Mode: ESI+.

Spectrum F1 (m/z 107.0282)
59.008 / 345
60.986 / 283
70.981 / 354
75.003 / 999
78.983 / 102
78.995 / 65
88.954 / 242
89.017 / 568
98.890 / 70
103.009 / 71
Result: Losses from the precursor: H2O to 89.017, C2H6O to 60.986. It comes off at 1330 s.

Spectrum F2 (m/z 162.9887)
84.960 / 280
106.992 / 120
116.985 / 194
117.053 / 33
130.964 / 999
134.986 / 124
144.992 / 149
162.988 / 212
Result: Reads as inorganic or metal-containing ion. Confidence 0.80. It comes off at 1446 s.

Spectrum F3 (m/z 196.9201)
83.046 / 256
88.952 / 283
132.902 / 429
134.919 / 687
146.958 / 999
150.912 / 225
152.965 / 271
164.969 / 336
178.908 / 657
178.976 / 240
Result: Losses from the precursor: H2O to 178.908, CH2O2 + H2O to 132.902. It comes off at 1445 s.

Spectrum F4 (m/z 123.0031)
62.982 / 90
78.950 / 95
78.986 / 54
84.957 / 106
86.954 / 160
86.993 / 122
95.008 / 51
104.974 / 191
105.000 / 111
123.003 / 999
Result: Losses from the precursor: CO to 95.008, C2H4O2 to 62.982. It comes off at 1418 s.

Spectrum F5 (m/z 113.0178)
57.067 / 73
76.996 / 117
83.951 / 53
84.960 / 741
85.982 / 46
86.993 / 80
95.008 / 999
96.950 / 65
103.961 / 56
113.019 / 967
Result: Losses from the precursor: H2O to 95.008, 2 H2O to 76.996. It comes off at 1466 s.

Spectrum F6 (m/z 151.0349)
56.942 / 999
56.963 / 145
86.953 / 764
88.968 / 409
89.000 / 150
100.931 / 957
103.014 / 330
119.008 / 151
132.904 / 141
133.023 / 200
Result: Losses from the precursor: H2O to 133.023, CH4O to 119.008. It comes off at 1447 s.

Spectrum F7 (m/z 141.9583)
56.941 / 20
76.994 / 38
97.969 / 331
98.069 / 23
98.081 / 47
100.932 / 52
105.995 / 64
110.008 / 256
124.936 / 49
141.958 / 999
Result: Reads as inorganic or metal-containing ion. Confidence 0.80. It comes off at 1399 s.

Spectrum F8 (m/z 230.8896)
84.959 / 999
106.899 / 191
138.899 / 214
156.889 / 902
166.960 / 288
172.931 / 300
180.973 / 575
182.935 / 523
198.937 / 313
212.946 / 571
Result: Losses from the precursor: C2H2O3 to 156.889. It comes off at 1379 s.

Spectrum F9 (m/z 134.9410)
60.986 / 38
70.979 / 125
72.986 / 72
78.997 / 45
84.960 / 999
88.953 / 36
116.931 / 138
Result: Reads as inorganic or metal-containing ion. Confidence 0.80. It comes off at 1382 s.

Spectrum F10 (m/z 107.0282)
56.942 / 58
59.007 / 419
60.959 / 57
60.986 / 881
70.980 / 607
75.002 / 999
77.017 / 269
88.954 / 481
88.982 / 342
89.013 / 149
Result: Losses from the precursor: CH2O to 77.017, CH4O to 75.002, C2H6O to 60.986. It comes off at 1455 s.

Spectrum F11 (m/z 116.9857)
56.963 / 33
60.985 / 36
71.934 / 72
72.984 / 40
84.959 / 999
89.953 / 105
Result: Reads as inorganic or metal-containing ion. Confidence 0.80. It comes off at 1396 s.

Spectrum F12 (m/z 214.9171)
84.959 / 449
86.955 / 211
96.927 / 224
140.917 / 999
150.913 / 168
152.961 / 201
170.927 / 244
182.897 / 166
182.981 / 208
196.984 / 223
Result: Reads as inorganic or metal-containing ion. This scan alone may not settle the call. Confidence 0.76. It comes off at 1449 s.

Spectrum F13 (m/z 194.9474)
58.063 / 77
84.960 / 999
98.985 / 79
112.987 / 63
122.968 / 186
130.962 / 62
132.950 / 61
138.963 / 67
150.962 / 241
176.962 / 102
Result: Reads as inorganic or metal-containing ion. Confidence 0.80. It comes off at 1443 s.

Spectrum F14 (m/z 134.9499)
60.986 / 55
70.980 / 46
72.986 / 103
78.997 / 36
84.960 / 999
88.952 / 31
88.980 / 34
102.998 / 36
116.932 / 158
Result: Reads as inorganic or metal-containing ion. Confidence 0.80. It comes off at 1390 s.

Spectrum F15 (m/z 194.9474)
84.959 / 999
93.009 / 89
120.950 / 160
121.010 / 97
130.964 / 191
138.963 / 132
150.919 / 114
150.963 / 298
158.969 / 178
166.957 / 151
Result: Reads as inorganic or metal-containing ion. Confidence 0.80. It comes off at 1373 s.

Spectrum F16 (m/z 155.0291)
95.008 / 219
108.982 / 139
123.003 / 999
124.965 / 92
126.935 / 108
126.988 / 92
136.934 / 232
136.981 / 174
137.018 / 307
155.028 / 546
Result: Losses from the precursor: H2O to 137.018, CH4O to 123.003, C2H4O2 to 95.008. It comes off at 1318 s.

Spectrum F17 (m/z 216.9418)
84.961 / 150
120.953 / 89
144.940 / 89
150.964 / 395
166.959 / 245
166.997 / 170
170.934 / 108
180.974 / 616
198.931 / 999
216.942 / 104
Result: Reads as inorganic or metal-containing ion. Confidence 0.80. It comes off at 1401 s.

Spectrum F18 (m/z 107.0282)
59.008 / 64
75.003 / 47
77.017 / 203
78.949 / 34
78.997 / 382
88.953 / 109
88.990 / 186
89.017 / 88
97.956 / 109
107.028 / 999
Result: Losses from the precursor: H2O to 89.017, C2H4 to 78.997, CH2O to 77.017. It comes off at 1424 s.

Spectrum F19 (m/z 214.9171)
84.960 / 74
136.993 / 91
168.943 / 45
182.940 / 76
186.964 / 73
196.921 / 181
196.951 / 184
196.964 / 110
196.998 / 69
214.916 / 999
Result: Reads as inorganic or metal-containing ion. This scan alone may not settle the call. Confidence 0.76. It comes off at 1417 s.

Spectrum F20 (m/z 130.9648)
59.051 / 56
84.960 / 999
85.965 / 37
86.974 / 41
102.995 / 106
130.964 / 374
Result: Losses from the precursor: CH2O2 to 84.960. It comes off at 1315 s.

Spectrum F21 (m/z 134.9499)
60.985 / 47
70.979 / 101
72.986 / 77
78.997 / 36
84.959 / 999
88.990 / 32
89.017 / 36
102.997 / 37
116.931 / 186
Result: Reads as inorganic or metal-containing ion. Confidence 0.80. It comes off at 1455 s.

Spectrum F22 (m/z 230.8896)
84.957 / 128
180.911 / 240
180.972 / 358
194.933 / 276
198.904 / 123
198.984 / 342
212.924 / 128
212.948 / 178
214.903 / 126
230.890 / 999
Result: Not annotated. It comes off at 1306 s.

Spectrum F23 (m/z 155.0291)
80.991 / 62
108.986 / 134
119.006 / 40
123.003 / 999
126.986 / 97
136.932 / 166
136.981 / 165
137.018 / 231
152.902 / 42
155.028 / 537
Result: Losses from the precursor: H2O to 137.018, CH4O to 123.003, C2H6O to 108.986. Candidate ion formulas, none certain: C6H7N2OS+, score 0.09. It comes off at 1420 s.

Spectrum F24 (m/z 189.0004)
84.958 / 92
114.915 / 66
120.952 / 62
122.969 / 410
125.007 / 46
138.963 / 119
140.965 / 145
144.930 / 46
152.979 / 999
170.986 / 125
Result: Reads as metal adduct ion. Confidence 0.56. It comes off at 1463 s.

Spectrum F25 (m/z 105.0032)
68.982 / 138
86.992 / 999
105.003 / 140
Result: Reads as magnesium adduct ion (MgCH5O4+). Confidence 0.92. It comes off at 1410 s.

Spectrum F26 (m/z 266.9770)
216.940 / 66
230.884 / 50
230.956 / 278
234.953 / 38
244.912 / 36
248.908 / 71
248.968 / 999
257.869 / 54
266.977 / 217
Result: Losses from the precursor: H2O to 248.968, 2 H2O to 230.956. Candidate ion formulas, none certain: C10H8BrN2O2+, score 0.81. The first would be C10H7BrN2O2 as [M+H]+. It comes off at 1314 s.

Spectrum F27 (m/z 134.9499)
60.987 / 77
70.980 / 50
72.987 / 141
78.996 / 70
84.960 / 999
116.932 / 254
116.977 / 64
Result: Reads as inorganic or metal-containing ion. Confidence 0.80. It comes off at 1421 s.

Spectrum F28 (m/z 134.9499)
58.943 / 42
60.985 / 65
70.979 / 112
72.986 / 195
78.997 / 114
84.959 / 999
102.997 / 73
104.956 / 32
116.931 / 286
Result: Reads as inorganic or metal-containing ion. Confidence 0.80. It comes off at 1327 s.

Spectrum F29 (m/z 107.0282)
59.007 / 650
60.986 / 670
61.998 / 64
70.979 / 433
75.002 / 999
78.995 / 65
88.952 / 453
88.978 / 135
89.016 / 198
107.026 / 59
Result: Losses from the precursor: H2O to 89.016, CH4O to 75.002, C2H6O to 60.986. It comes off at 1362 s.

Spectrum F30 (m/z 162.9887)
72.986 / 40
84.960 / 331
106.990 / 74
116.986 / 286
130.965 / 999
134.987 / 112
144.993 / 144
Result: Reads as inorganic or metal-containing ion. Confidence 0.80. It comes off at 1344 s.

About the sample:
Mass spectrometer: 6545 Q-TOF LC/MS
Run type: blank
Project: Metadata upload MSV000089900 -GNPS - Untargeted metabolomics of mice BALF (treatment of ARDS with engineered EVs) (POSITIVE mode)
